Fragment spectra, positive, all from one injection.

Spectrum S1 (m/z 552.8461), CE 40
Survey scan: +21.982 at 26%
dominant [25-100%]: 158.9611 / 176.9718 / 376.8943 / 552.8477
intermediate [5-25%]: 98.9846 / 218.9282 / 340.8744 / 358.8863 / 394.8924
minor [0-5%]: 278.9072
Reads as inorganic or metal-containing ion. Confidence 0.80. RT 837 s.

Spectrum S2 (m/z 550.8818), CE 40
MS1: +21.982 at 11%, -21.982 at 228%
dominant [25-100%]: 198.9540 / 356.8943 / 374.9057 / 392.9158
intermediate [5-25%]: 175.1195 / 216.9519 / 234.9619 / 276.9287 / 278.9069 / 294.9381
Reads as inorganic or metal-containing ion. Confidence 0.80. RT 837 s.

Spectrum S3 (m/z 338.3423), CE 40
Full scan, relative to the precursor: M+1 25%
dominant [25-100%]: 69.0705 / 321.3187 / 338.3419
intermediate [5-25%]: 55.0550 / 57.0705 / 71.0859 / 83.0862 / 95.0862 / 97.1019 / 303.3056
A weak lead: FA 22:1 amide, C22H43NO, [M+H]+. This scan alone may not settle the call. Confidence 0.54. RT 837 s.
Assigned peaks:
- 55.0550 C4H7+
- 57.0705 C4H9+
- 69.0705 C5H9+
- 71.0859 C5H11+
- 83.0862 C6H11+
- 95.0862 C7H11+
- 97.1019 C7H13+
- 303.3056 C22H39+ (H2O + NH3 lost)
- 338.3419 precursor

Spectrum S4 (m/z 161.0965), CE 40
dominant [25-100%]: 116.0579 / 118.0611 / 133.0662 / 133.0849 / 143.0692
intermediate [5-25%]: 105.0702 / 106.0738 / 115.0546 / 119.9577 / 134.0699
Best ion formula, uncertain: C11H13O+. Possibly formed in the source. The spectrum may be mixed. RT 838 s.

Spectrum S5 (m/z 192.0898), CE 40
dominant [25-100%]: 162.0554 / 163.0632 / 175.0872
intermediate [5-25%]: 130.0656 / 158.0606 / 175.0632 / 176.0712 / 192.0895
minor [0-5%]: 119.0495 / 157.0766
Probably not a sample metabolite as such: calcium adduct ion, CaC4H16N4O2+. Confidence 0.66. The spectrum may be mixed. RT 838 s.

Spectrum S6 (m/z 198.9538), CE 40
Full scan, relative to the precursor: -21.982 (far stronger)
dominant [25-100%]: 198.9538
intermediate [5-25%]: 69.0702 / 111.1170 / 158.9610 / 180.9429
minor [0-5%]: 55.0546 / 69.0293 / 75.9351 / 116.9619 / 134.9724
Ion formula CH6NaO6P2+; adduct and structure open. RT 839 s.

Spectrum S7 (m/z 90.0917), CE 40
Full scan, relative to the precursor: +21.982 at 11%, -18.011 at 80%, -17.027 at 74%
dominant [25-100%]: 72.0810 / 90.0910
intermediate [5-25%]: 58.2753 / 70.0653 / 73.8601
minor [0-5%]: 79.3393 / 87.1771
Ion formula C4H12NO+; adduct and structure open. Likely class: Organonitrogen compounds. Possibly formed in the source. Confidence 1.00. RT 839 s.
Assigned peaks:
- 72.0810 C4H10N+ (H2O lost)
- 90.0910 precursor

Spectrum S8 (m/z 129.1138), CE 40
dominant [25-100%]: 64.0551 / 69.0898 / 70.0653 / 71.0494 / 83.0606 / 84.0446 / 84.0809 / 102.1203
Best ion formula, uncertain: C5H13N4+. The spectrum may be mixed. RT 840 s.

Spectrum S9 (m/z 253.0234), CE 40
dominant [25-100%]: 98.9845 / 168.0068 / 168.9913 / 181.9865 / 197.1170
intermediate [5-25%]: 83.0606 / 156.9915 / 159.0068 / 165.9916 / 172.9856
Low-mass fragments fit 83.0606 C4H7N2+. Formula: undetermined. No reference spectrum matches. RT 840 s.

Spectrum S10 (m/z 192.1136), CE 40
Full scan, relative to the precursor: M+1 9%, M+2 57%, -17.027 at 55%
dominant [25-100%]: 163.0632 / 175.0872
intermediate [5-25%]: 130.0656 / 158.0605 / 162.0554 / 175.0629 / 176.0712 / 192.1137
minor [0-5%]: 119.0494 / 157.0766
Ion C10H14N3O+, likely [M+H]+ of C10H13N3O; structure open. Confidence 0.88. RT 841 s.
Possible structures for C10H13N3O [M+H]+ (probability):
- 0.07 NCCc1c[nH]c2ccc(O)c(N)c12 (in silico)
- 0.07 NCCc1c[nH]c2cc(O)c(N)cc12 (in silico)
- 0.04 5-amino-3-(2-aminoethyl)-1H-indol-4-ol, NCCc1c[nH]c2ccc(N)c(O)c12
- 0.03 NCCc1c[nH]c2cc(N)c(O)cc12 (in silico)
- 0.79 not listed
Assigned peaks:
- 119.0494 C8H7O+ (C2H7N3 lost)
- 130.0656 C9H8N+ (CH6N2O lost)
- 175.0872 C10H11N2O+ (NH3 lost)
- 192.1137 precursor

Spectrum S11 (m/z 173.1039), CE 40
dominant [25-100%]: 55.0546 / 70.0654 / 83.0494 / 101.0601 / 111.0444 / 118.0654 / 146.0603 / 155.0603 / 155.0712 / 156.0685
Best ion formula, uncertain: C6H13N4O2+. This ion alone may not settle the call. The spectrum may be mixed. RT 842 s.

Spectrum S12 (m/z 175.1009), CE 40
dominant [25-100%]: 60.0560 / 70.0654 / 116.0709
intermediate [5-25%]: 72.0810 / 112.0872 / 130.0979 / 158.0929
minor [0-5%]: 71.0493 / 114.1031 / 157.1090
Low-mass fragments fit 112.0872 C5H10N3+, 72.0810 C4H10N+, 70.0654 C4H8N+. Formula: undetermined. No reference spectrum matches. The spectrum may be mixed. RT 843 s.

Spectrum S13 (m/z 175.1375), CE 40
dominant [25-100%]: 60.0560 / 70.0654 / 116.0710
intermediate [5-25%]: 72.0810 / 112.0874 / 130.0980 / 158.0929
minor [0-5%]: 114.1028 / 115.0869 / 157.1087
Formula: undetermined. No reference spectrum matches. The spectrum may be mixed. RT 844 s.

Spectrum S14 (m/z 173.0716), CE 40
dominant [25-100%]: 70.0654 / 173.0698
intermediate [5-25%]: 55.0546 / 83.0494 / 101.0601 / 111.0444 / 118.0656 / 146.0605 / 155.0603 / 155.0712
Losses from the precursor: H2O to 155.0603. Low-mass fragments fit 118.0656 C8H8N+, 83.0494 C5H7O+, 55.0546 C4H7+. Formula: undetermined. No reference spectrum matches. The spectrum may be mixed. RT 845 s.

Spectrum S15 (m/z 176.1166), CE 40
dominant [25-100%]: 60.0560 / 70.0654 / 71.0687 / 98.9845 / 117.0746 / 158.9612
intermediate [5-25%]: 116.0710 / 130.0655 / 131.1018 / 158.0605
Low-mass fragments fit 130.0655 C9H8N+, 116.0710 C5H10NO2+, 70.0654 C4H8N+. Formula: undetermined. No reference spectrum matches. The spectrum may be mixed. RT 846 s.

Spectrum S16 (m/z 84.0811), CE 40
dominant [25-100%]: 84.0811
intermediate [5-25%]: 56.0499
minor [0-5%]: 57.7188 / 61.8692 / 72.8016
Ion C5H10N+, likely [M+H]+ of C5H9N; structure open. This scan alone may not settle the call. Confidence 0.80. RT 847 s.
Possible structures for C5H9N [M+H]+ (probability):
- 0.37 Pentanenitrile, CCCCC#N
- 0.11 2-methyl-1-azabicyclo[1.1.1]pentane, CC1C2CN1C2
- 0.08 2-Methylbutyronitrile, CCC(C)C#N
- 0.44 not listed
Assigned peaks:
- 56.0499 C3H6N+ (C2H4 lost)
- 84.0811 precursor

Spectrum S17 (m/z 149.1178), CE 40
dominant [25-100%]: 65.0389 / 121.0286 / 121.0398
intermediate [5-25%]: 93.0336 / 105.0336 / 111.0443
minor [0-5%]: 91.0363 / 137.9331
Best ion formula, uncertain: C7H17O3+. The spectrum may be mixed. RT 848 s.

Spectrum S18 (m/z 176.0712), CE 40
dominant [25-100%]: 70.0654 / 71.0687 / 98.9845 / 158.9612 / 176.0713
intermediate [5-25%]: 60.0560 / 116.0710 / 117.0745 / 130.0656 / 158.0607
Best ion formula, uncertain: C10H10NO2+. The call may need more than this one scan. Much of the strong signal is not assigned to this ion. The spectrum may be mixed. RT 848 s.

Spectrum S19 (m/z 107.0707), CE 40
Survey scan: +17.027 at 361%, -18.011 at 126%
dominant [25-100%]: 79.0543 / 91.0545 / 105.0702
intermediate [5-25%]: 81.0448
Best ion formula, uncertain: C4H11O3+. The call may need more than this one scan. Much of the strong signal is not assigned to this ion. RT 848 s.

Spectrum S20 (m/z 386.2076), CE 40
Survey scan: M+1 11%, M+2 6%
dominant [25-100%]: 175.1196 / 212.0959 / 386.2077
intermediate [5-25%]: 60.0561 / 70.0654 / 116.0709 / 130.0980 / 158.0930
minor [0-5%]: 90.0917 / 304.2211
Low-mass fragments fit 158.0930 C6H12N3O2+, 130.0980 C5H12N3O+, 116.0709 C5H10NO2+, 70.0654 C4H8N+. Formula: undetermined. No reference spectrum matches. RT 850 s.

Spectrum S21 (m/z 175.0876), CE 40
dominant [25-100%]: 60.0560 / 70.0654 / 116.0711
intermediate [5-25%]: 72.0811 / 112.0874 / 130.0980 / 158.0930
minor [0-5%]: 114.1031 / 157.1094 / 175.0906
Low-mass fragments fit 112.0874 C5H10N3+. Formula: undetermined. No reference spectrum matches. The spectrum may be mixed. RT 850 s.

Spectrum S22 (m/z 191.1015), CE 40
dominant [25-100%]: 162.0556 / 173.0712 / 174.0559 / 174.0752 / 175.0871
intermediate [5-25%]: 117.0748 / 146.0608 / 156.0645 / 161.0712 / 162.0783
Ion formula C10H12N3O+; adduct and structure open. What was isolated is the M+1 isotope of that ion. The spectrum may be mixed. RT 852 s.

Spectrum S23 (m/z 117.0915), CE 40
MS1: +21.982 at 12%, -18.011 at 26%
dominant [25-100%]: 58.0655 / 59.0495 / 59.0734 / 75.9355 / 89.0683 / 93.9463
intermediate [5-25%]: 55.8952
Best ion formula, uncertain: C6H13O2+. Possibly formed in the source. Much of the strong signal is not assigned to this ion. RT 853 s.

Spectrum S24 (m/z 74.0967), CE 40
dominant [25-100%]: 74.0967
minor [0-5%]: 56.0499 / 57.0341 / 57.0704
Best ion formula, uncertain: C4H12N+. RT 856 s.

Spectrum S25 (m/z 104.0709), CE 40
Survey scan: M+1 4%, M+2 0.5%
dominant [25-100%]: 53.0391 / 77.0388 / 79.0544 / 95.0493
Best ion formula, uncertain: C4H10NO2+. Much of the strong signal is not assigned to this ion. RT 856 s.

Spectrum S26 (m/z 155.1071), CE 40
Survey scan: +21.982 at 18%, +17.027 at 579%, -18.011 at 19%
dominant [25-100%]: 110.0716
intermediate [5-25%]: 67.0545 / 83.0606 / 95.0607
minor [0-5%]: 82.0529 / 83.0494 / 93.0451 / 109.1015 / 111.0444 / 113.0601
Ion formula C9H15O2+; adduct and structure open. This scan alone may not settle the call. RT 856 s.

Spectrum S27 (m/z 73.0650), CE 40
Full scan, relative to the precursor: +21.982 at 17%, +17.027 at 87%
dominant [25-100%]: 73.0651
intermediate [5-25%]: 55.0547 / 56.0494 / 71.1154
Ion C4H9O+, likely [M+H]+ of C4H8O; structure open. RT 856 s.

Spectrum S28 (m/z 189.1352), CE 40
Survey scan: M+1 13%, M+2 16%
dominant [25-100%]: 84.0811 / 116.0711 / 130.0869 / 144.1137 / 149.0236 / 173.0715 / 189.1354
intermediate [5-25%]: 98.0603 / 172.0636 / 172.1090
Ion formula C7H17N4O2+; adduct and structure open. Likely class: Carboxylic acids and derivatives. Confidence 1.00. RT 857 s.
Assigned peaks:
- 84.0811 C5H10N+ (C2H7N3O2 lost)
- 98.0603 C5H8NO+ (C2H9N3O lost)
- 116.0711 C5H10NO2+ (C2H7N3 lost)
- 130.0869 C6H12NO2+ (CH5N3 lost)
- 144.1137 C6H14N3O+ (CH3NO lost)
- 172.1090 C7H14N3O2+ (NH3 lost)
- 189.1354 precursor

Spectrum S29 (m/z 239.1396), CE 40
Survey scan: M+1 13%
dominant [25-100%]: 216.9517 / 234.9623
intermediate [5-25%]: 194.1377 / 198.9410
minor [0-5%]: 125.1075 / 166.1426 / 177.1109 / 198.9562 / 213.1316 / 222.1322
Best ion formula, uncertain: C12H19N2O3+. The call may need more than this one scan. Much of the strong signal is not assigned to this ion. RT 857 s.

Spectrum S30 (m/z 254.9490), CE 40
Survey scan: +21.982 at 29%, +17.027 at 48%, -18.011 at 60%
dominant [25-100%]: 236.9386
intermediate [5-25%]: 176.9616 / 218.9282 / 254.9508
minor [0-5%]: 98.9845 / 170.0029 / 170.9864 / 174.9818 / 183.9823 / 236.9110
Reads as inorganic or metal-containing ion. Confidence 0.80. RT 858 s.

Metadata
MS platform: Thermo Q Exactive HF-X Orbitrap
Study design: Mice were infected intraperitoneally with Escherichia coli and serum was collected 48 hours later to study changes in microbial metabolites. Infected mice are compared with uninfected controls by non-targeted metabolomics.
Method: positive ion data-dependent MS/MS
Run type: pooled QC
Run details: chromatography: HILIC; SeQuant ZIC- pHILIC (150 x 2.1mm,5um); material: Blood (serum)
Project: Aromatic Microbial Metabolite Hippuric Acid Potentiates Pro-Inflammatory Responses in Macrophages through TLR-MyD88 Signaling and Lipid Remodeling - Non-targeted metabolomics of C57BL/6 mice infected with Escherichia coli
